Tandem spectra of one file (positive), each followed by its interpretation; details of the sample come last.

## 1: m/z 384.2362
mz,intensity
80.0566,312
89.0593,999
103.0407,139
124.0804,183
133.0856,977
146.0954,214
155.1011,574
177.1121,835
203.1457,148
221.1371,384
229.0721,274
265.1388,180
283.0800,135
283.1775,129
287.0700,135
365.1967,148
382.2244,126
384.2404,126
Best ion formula, uncertain: C20H34NO6+. A better scan would help confirm this. Observed at 3.1 min.
Annotated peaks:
- 384.2404 C20H34NO6+ (precursor)
- 283.1775 C15H25NO4+•
- 221.1371 C10H21O5+ (loss of C10H13NO)
- 177.1121 C8H17O4+
- 146.0954 C10H12N+
- 133.0856 C6H13O3+
- 103.0407 C7H5N+•
- 89.0593 C4H9O2+

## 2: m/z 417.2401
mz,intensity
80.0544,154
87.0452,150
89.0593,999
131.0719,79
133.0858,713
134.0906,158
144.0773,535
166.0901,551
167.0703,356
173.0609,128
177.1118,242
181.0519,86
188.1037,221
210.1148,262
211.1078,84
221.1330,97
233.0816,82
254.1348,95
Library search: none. No formula scored well. By mass alone: 167.0703 C9H11O3+, 133.0858 C6H13O3+, 89.0593 C4H9O2+. Observed at 3.1 min.

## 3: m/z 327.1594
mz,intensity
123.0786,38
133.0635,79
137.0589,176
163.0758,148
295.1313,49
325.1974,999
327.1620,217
Best ion formula, uncertain: C20H23O4+. Some main peaks are unassigned, so the spectrum may be mixed. Observed at 3.1 min.

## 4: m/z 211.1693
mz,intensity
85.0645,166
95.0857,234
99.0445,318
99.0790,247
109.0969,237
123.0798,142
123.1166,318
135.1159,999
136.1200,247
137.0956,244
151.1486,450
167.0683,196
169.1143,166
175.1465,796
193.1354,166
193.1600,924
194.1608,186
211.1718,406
Composition C13H23O2+; not identified further. A better scan would help confirm this. Observed at 3.0 min.

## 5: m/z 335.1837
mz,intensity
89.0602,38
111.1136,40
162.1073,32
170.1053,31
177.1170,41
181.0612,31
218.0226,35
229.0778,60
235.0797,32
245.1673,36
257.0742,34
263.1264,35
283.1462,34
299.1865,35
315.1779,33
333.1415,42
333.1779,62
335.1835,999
Best ion formula, uncertain: C19H27O5+. A better scan would help confirm this. Observed at 3.0 min.

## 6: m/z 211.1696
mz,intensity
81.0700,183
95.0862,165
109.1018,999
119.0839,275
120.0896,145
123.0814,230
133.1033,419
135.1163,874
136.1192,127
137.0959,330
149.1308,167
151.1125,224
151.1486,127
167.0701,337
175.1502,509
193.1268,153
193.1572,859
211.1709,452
Composition C13H23O2+; not identified further. A better scan would help confirm this. Observed at 3.0 min.

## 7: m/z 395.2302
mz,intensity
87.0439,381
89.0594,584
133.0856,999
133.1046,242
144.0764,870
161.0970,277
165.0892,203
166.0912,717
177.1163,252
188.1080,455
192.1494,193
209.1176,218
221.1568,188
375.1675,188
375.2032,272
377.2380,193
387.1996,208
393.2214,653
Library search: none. No formula scored well. Mass differences fit C8H13NO5 to 192.1494. By mass alone: 144.0764 C5H10N3O2+, 133.0856 C6H13O3+, 89.0594 C4H9O2+, 87.0439 C4H7O2+. Observed at 3.1 min.

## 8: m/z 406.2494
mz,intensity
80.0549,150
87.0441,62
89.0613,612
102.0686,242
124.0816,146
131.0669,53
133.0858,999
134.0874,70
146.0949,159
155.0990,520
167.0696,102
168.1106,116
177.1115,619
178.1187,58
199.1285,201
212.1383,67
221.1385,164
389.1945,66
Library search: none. No formula scored well. By mass alone: 133.0858 C6H13O3+, 87.0441 C4H7O2+. Observed at 3.1 min.

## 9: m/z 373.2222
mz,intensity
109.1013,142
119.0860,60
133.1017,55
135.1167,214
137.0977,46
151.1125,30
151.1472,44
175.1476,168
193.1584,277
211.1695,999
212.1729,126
[M+H]+ of C19H32O7; a weak lead is CC1=C(CCC(C)OC2OC(CO)C(O)C(O)C2O)C(C)(C)CC(=O)C1 or something close to it. Class: Fatty Acyls. Observed at 3.0 min.
Candidates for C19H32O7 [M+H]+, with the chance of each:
- 0.56 CC1=C(CCC(C)OC2OC(CO)C(O)C(O)C2O)C(C)(C)CC(=O)C1
- 0.44 not listed
Annotated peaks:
- 211.1695 C13H23O2+ (loss of C6H10O5)
- 193.1584 C13H21O+ (loss of C6H12O6)
- 175.1476 C13H19+ (loss of C6H14O7)
- 151.1472 C11H19+
- 135.1167 C10H15+
- 133.1017 C10H13+
- 119.0860 C9H11+
- 109.1013 C8H13+

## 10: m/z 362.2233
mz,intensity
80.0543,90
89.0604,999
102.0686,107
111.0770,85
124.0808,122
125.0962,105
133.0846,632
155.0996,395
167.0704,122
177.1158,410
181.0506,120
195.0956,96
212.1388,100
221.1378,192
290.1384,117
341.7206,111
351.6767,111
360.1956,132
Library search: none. No formula scored well. By mass alone: 125.0962 C8H13O+. Observed at 3.0 min.

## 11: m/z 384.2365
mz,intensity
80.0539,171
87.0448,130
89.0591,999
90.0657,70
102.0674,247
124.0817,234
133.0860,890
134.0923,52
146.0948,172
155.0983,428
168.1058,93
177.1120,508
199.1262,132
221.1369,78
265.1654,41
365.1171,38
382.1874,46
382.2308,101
Best ion formula, uncertain: C20H34NO6+. A better scan would help confirm this. Observed at 3.1 min.
Annotated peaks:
- 177.1120 C8H17O4+
- 133.0860 C6H13O3+
- 89.0591 C4H9O2+
- 87.0448 C4H7O2+

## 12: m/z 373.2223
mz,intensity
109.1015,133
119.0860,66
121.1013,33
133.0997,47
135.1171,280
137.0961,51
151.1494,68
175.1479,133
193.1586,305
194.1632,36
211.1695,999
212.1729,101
[M+H]+ of C19H32O7; a weak lead is CC1=C(CCC(C)OC2OC(CO)C(O)C(O)C2O)C(C)(C)CC(=O)C1 or something close to it. Class: Fatty Acyls. Observed at 3.0 min.
Candidates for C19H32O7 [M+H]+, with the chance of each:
- 0.56 CC1=C(CCC(C)OC2OC(CO)C(O)C(O)C2O)C(C)(C)CC(=O)C1
- 0.44 not listed
Annotated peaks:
- 211.1695 C13H23O2+ (loss of C6H10O5)
- 193.1586 C13H21O+ (loss of C6H12O6)
- 175.1479 C13H19+ (loss of C6H14O7)
- 137.0961 C9H13O+
- 135.1171 C10H15+
- 119.0860 C9H11+
- 109.1015 C8H13+

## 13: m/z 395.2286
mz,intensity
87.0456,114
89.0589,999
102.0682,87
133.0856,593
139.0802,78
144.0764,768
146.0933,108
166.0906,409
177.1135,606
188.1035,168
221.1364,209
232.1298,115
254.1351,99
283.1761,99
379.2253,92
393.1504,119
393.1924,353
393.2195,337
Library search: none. No formula scored well. By mass alone: 144.0764 C5H10N3O2+, 133.0856 C6H13O3+, 89.0589 C4H9O2+. Observed at 3.1 min.

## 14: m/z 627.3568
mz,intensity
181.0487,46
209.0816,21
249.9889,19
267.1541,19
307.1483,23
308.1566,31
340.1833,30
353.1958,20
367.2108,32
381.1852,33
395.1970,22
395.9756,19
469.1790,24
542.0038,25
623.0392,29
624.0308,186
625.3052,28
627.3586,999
Best ion formula, uncertain: C27H56NaO14+. Another ion of the same compound would help confirm this. Observed at 3.0 min.

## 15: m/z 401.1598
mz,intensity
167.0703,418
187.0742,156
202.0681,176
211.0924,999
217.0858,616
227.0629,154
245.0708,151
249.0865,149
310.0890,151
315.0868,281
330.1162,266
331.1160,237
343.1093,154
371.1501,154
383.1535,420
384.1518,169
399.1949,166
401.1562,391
Best ion formula, uncertain: C22H25O7+. Observed at 2.9 min.
